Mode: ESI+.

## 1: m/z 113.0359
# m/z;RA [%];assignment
113.035;100;C4H5N2O2+ precursor
70.029;43;C3H4NO+
69.034;27;
96.008;27;C4H2NO2+
86.060;6;
90.001;4;
68.050;3;
95.025;3;C4H3N2O+
95.061;2;
67.055;1;
ID: Tentatively Uracil, O=c1cc[nH]c(=O)[nH]1 (C4H4N2O2, [M+H]+). Observed at 7.2 min.
Structure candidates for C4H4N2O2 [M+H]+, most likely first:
- Uracil, O=c1cc[nH]c(=O)[nH]1 0.52
- none of these 0.48

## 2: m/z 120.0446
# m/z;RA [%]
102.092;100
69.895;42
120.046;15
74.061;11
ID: Ion formula probably C7H6NO+. Possibly formed in the source. Observed at 7.2 min.

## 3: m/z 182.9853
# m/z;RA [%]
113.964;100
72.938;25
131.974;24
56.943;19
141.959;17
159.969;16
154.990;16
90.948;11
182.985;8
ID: Likely inorganic or metal-containing ion. Observed at 7.2 min.

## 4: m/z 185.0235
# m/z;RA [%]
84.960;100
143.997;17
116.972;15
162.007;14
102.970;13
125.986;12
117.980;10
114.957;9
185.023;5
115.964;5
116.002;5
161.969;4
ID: Likely calcium adduct ion: CaC5H9N2O3+. Observed at 7.2 min.

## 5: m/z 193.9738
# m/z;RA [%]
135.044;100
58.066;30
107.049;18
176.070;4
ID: No confident formula. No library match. Observed at 7.2 min.

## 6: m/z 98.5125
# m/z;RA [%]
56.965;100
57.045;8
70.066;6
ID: No confident formula. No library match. Observed at 7.2 min.

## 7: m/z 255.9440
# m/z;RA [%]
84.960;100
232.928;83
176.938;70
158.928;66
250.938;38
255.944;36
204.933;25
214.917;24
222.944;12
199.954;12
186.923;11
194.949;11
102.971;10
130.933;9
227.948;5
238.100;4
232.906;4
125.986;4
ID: Likely inorganic or metal-containing ion. Observed at 7.2 min.

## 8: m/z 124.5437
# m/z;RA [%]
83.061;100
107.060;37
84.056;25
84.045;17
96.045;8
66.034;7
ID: No confident formula. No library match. Observed at 7.2 min.

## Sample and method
Instrument: Q Exactive Plus
Material: backyard soil
Extract: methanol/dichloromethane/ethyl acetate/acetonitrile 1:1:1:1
Setting: city: Blue Springs
Method: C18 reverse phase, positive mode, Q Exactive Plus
State: MO
Study: Universtiy of Oklahoma USA soils 2019
Tags: soil, citizen science
